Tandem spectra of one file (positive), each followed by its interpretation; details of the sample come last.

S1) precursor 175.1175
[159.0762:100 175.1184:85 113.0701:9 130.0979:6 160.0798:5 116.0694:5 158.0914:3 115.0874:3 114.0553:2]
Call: The ion is C6H15N4O2+. Much of the strong signal is not assigned to this ion. Retention 0.2 min.

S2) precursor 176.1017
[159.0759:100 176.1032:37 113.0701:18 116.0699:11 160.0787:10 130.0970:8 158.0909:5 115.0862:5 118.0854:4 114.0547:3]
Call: Fragment formulas: 159.0759 C6H11N2O3+, 113.0701 C5H9N2O+. [M+H]+ of C6H13N3O3, probably Citrulline, NC(=O)NCCCC(N)C(=O)O. Likely class: Carboxylic acids and derivatives. Retention 0.3 min.
Possible structures for C6H13N3O3 [M+H]+ (probability): Citrulline, NC(=O)NCCCC(N)C(=O)O: 0.90 | not listed: 0.10

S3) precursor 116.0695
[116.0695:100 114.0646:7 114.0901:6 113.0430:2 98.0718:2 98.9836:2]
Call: Tentative composition C5H10NO2+. A better scan would help confirm this. Retention 0.3 min.

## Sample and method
Source: Homo sapiens
Mass spectrometer: maXis
Material: skin swab
Title: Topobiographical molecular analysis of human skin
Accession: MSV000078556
